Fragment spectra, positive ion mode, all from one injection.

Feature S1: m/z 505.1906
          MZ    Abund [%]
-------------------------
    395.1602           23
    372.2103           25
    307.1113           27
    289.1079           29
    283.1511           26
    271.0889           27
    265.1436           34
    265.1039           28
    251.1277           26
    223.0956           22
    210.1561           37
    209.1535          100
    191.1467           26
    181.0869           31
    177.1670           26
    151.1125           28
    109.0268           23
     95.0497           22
Small ions: 151.1125 C10H15O+, 95.0497 C6H7O+. It comes off at 2.8 min.

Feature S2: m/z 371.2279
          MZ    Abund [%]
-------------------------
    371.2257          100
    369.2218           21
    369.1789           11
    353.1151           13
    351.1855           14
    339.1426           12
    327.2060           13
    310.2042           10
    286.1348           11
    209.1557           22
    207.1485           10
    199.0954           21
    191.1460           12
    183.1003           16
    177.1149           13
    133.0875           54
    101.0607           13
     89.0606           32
Best ion formula, uncertain: C16H35O9+. It comes off at 2.8 min.

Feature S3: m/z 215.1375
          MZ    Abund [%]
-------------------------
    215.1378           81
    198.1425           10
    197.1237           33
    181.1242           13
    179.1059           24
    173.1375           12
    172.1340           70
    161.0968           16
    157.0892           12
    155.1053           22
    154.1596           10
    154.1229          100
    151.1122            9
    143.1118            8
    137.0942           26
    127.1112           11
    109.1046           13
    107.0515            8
No confident match or formula. It comes off at 2.8 min.

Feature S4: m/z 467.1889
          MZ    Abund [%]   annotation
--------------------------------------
    467.1883           96  precursor
    465.2391           21
    405.2506           17
    283.1534           33
    283.0781           12 C11H16NaO7+
    281.1365           33 C13H22NaO5+
    267.1586           50  C15H23O4+
    266.1451           15
    265.1393           16
    263.1289           14  C15H19O4+
    239.1254           15 C11H20NaO4+
    225.1104           41 C10H18NaO4+
    223.0920           13
    171.1412           20
    154.1299           14
    153.1277          100   C10H17O+
    135.1178           22    C10H15+
    133.0486           21    C5H9O4+
Best ion formula, uncertain: C21H32NaO10+. This ion alone may not settle the call. Confidence 0.76. It comes off at 2.9 min.

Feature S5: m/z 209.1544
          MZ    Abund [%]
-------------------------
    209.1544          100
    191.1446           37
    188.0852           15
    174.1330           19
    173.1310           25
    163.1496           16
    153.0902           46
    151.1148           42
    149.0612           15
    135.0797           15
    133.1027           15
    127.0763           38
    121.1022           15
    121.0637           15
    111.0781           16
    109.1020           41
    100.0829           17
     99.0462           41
Ion formula C13H21O2+; adduct and structure open. It comes off at 2.9 min.

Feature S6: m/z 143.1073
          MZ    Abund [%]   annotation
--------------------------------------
    143.1073           77  precursor
    127.0753           17   C7H11O2+
    126.0994           11
    125.0968          100    C8H13O+
    125.0586           10
    114.0996           11
    107.0873           31
    105.0737           12
    102.0191           10
    101.1176           12
     97.1016           68     C7H13+
     96.0881           10
     95.0522           12
     94.0760            9
     85.0666           14
     84.0903            7
     83.0870           11
     83.0490            9     C5H7O+
Likely formula C8H14O2 ([M+H]+, ion C8H15O2+). A better scan would help confirm this. Confidence 0.78. It comes off at 2.9 min.
Ranked candidates for C8H14O2 [M+H]+: 0.11 gamma-Octanolactone, CCCCC1CCC(=O)O1 | 0.04 4,6-dimethyloxepan-2-one, CC1COC(=O)CC(C)C1 | 0.03 2,2,5,5-tetramethyloxolan-3-one, CC1(C)CC(=O)C(C)(C)O1 | 0.03 4-hydroxy-6-methylhept-3-en-2-one, CC(=O)C=C(O)CC(C)C | 0.79 none of these

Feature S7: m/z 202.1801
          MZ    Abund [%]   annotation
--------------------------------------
    202.1810          100  precursor
    183.1400            8
    183.1093           14
    179.1212            8
    167.1075            8
    165.1294            7
    162.0269            9
    158.1173           16  C8H16NO2+
    155.1121           13
    147.0812            7
    144.1089            7
    143.1077           98   C8H15O2+
    137.0991            9
    123.0835            7
    113.0572            7
    101.0636            7
     97.0649           15     C6H9O+
     95.0871           12
Likely formula C11H23NO2 ([M+H]+, ion C11H24NO2+). Confidence 0.79. It comes off at 2.9 min.

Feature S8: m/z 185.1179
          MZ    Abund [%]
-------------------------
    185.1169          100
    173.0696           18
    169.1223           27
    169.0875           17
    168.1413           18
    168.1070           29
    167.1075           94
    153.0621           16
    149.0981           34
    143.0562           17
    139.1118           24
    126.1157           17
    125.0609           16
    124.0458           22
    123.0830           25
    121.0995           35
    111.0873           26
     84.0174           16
Likely formula C10H16O3 ([M+H]+, ion C10H17O3+). Some main peaks are unassigned, so the spectrum may be mixed. It comes off at 2.9 min.

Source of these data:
Species: Homo sapiens
Acquired on: maXis
Preparation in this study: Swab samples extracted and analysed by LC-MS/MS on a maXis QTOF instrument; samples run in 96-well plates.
Material: skin of right hand
Study: Amazon skin and environmental samples
Keywords: Amazon, skin, environment
Repository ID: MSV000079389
